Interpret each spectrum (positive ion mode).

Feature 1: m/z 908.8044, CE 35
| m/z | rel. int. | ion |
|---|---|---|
| 95.086 | 11 | C7H11+ |
| 105.069 | 12 | C8H9+ |
| 108.974 | 12 |  |
| 133.086 | 22 |  |
| 180.926 | 15 |  |
| 297.204 | 15 |  |
| 383.027 | 18 |  |
| 430.813 | 16 |  |
| 563.540 | 100 | C37H71O3+ |
| 583.587 | 18 |  |
| 625.518 | 36 | C41H69O4+ |
| 651.536 | 52 | C43H71O4+ |
Result: Tentative composition C59H106NO5+. RT = 12.8 min

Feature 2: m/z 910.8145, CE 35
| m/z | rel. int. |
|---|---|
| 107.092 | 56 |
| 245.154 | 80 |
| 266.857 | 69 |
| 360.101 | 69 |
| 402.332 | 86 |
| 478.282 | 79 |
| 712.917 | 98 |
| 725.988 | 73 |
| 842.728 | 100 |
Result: Tentative composition C59H106NO5+. What was isolated is the M+2 isotope of that ion. RT = 12.7 min

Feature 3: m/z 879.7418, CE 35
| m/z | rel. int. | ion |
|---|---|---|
| 95.086 | 1 | C7H11+ |
| 97.101 | 1 | C7H13+ |
| 109.101 | 1 | C8H13+ |
| 117.091 | 1 | C6H13O2+ |
| 133.086 | 5 |  |
| 145.073 | 1 |  |
| 153.200 | 1 |  |
| 177.112 | 3 |  |
| 185.898 | 1 |  |
| 220.056 | 1 |  |
| 221.139 | 1 |  |
| 379.357 | 1 | C25H47O2+ |
| 461.107 | 1 |  |
| 567.373 | 1 |  |
| 575.505 | 2 | C37H67O4+ |
| 577.518 | 1 |  |
| 578.523 | 1 |  |
| 579.526 | 2 |  |
| 580.528 | 2 |  |
| 597.484 | 2 | C37H66NaO4+ |
| 603.538 | 1 |  |
| 605.542 | 1 |  |
| 606.550 | 1 |  |
| 623.498 | 1 |  |
| 639.288 | 1 |  |
| 744.143 | 1 |  |
| 769.827 | 1 |  |
| 879.741 | 100 | precursor |
Result: Likely formula C55H100O6 ([M+Na]+, ion C55H100NaO6+). Likely class: Glycerolipids. This scan alone may not settle the call. RT = 12.7 min

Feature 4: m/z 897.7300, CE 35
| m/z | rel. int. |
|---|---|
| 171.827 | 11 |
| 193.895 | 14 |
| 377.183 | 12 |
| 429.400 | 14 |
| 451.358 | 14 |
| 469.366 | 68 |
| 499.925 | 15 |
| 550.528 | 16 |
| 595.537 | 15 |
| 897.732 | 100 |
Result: Tentative composition C55H102KO6+. Another ion of the same compound would help confirm this. RT = 12.8 min

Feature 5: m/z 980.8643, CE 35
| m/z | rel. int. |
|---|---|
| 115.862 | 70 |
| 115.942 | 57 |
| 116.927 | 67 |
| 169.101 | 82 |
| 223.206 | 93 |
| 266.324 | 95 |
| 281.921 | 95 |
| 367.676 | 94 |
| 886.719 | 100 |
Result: Tentative composition C63H114NO6+. Much of the strong signal is not assigned to this ion. RT = 12.8 min

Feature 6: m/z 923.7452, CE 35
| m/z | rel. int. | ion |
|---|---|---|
| 98.929 | 2 |  |
| 133.086 | 12 |  |
| 162.020 | 2 |  |
| 177.112 | 4 |  |
| 183.054 | 3 |  |
| 192.951 | 2 |  |
| 308.191 | 3 | C20H29K+• |
| 483.100 | 4 |  |
| 573.405 | 3 |  |
| 855.742 | 14 | C55H99O6+ (loss of C2H5K) |
| 923.748 | 100 | precursor |
Result: Tentative composition C57H104KO6+. RT = 12.8 min

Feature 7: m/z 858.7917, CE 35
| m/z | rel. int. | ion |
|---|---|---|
| 95.085 | 6 | C7H11+ |
| 97.101 | 7 | C7H13+ |
| 109.101 | 5 | C8H13+ |
| 111.117 | 3 |  |
| 117.091 | 4 |  |
| 121.101 | 4 |  |
| 133.086 | 12 |  |
| 152.888 | 3 |  |
| 177.112 | 5 |  |
| 208.805 | 4 |  |
| 232.275 | 4 |  |
| 328.850 | 4 |  |
| 342.064 | 5 |  |
| 535.512 | 8 |  |
| 559.508 | 17 | C37H67O3+ |
| 561.524 | 100 | C37H69O3+ |
| 563.541 | 42 | C37H71O3+ |
| 573.489 | 13 | C37H65O4+ |
| 585.524 | 23 | C39H69O3+ |
| 587.540 | 28 | C39H71O3+ |
| 599.504 | 21 |  |
Result: Tentative composition C55H104NO5+. RT = 12.8 min

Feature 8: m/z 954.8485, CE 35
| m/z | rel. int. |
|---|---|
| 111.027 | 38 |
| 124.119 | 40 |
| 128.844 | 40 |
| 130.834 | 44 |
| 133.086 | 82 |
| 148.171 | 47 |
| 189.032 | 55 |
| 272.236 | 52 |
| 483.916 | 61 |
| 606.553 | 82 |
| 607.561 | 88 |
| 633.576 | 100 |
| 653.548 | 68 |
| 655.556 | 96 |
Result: Ion formula C61H112NO6+; adduct and structure open. RT = 12.8 min

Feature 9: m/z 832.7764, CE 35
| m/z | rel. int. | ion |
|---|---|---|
| 89.060 | 96 |  |
| 97.101 | 11 | C7H13+ |
| 121.094 | 14 |  |
| 130.946 | 12 |  |
| 133.086 | 100 |  |
| 177.112 | 48 |  |
| 237.729 | 19 |  |
| 266.240 | 19 |  |
| 311.304 | 19 |  |
| 487.688 | 19 |  |
| 535.473 | 24 | C34H63O4+ |
| 536.512 | 28 |  |
| 537.515 | 24 |  |
| 562.530 | 34 |  |
| 817.585 | 34 |  |
Result: Tentative composition C53H102NO5+. RT = 12.8 min

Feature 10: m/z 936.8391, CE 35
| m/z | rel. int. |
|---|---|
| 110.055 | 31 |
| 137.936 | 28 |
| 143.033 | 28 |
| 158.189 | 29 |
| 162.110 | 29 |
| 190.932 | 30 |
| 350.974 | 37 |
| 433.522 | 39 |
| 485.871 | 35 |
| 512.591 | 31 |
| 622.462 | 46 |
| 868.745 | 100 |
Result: Tentative composition C61H110NO5+. Another ion of the same compound would help confirm this. Much of the strong signal is not assigned to this ion. RT = 12.7 min

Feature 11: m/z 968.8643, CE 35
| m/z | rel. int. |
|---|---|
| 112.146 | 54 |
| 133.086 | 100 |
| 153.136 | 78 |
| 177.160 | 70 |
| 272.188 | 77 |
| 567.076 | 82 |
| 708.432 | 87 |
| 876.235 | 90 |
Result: Tentative composition C62H114NO6+. RT = 12.8 min

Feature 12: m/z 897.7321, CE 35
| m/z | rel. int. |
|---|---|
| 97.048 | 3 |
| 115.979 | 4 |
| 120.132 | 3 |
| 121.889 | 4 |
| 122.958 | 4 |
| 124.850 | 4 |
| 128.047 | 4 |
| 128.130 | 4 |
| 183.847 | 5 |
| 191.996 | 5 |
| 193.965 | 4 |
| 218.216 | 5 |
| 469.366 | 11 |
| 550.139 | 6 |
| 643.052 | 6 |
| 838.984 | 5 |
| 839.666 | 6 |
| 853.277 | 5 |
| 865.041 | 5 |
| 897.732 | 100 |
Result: Ion formula C55H102KO6+; adduct and structure open. Another ion of the same compound would help confirm this. RT = 12.8 min

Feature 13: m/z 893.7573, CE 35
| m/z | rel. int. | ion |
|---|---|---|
| 95.086 | 1 | C7H11+ |
| 97.101 | 1 | C7H13+ |
| 109.101 | 1 | C8H13+ |
| 121.101 | 1 | C9H13+ |
| 137.998 | 1 |  |
| 150.117 | 1 |  |
| 230.807 | 1 |  |
| 289.145 | 1 |  |
| 430.367 | 1 |  |
| 443.353 | 1 | C29H47O3+ |
| 589.521 | 2 | C38H69O4+ |
| 603.536 | 1 | C39H71O4+ |
| 611.501 | 3 |  |
| 614.638 | 1 |  |
| 623.499 | 1 | C39H68NaO4+ |
| 625.517 | 1 |  |
| 711.722 | 1 | C46H95O4+ |
| 893.757 | 100 | precursor |
Result: Tentative composition C56H102NaO6+. RT = 12.8 min

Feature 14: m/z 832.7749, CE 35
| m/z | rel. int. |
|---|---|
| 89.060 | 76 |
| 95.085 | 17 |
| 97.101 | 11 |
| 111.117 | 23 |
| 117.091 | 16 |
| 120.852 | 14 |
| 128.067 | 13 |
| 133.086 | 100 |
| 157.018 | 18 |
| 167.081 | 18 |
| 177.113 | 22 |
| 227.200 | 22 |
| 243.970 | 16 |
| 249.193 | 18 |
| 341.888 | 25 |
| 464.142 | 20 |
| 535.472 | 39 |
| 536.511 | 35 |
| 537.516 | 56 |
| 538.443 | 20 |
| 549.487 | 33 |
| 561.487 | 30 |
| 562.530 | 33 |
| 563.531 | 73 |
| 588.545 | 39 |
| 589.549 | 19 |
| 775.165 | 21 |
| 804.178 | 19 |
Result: Ion formula C53H102NO5+; adduct and structure open. This scan alone may not settle the call. RT = 12.7 min

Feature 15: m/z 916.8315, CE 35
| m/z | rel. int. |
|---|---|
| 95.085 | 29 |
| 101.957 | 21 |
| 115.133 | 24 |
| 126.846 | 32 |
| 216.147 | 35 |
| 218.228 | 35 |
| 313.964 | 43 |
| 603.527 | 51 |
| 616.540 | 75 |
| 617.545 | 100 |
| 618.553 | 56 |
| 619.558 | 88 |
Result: Ion formula C58H110NO6+; adduct and structure open. RT = 12.8 min

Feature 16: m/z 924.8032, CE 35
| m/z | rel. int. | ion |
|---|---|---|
| 121.101 | 47 | C9H13+ |
| 125.912 | 59 |  |
| 133.086 | 73 |  |
| 491.046 | 88 |  |
| 517.528 | 100 |  |
| 625.518 | 97 | C41H69O4+ |
| 651.534 | 91 | C43H71O4+ |
Result: Ion formula C59H106NO6+; adduct and structure open. Likely class: Glycerolipids. RT = 12.8 min

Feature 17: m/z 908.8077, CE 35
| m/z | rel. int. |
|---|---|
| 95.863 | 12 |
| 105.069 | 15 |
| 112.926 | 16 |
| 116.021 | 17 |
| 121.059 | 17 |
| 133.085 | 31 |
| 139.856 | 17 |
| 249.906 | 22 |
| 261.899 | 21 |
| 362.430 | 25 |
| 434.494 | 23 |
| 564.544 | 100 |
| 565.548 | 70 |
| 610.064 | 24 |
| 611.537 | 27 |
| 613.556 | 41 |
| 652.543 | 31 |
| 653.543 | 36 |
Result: Tentative composition C59H106NO5+. This scan alone may not settle the call. RT = 12.8 min

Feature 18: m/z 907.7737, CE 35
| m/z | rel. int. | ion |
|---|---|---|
| 93.070 | 9 | C7H9+ |
| 95.085 | 18 | C7H11+ |
| 97.101 | 9 | C7H13+ |
| 101.085 | 14 |  |
| 101.089 | 22 |  |
| 109.101 | 9 | C8H13+ |
| 121.101 | 7 | C9H13+ |
| 133.086 | 11 |  |
| 135.117 | 6 | C10H15+ |
| 177.112 | 8 |  |
| 265.252 | 6 | C18H33O+ |
| 293.208 | 6 | C16H30NaO3+ |
| 377.720 | 6 |  |
| 563.539 | 50 |  |
| 564.544 | 63 |  |
| 603.530 | 8 | C37H72NaO4+ |
| 604.540 | 17 |  |
| 605.540 | 21 |  |
| 609.525 | 7 | C41H69O3+ |
| 610.528 | 21 | C39H71NaO3+• |
| 625.517 | 20 |  |
| 626.521 | 49 |  |
| 627.524 | 36 |  |
| 650.517 | 6 |  |
| 651.535 | 55 | C41H72NaO4+ |
| 652.481 | 7 |  |
| 652.539 | 100 | C41H73NaO4+• |
| 840.693 | 6 |  |
Result: Tentative composition C57H104NaO6+. RT = 12.8 min

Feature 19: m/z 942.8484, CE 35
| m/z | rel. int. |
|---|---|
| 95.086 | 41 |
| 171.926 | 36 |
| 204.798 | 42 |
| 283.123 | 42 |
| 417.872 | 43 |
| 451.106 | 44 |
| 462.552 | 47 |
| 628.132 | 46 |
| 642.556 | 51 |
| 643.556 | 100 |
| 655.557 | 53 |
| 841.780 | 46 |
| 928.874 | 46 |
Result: Ion formula C60H112NO6+; adduct and structure open. RT = 12.8 min

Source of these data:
Species: Homo sapiens
Instrument: Obitrap ID-X Tribrid
Study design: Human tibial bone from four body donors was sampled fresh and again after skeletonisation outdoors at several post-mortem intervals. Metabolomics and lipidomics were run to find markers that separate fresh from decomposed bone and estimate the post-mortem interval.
Run details: method: reversed-phase C18, positive ESI, lipidomics; time: 2-10 days (fresh, pre-placement); material: tibial bone; clinical group: deceased body donor; decomposition stage: Fresh
Study: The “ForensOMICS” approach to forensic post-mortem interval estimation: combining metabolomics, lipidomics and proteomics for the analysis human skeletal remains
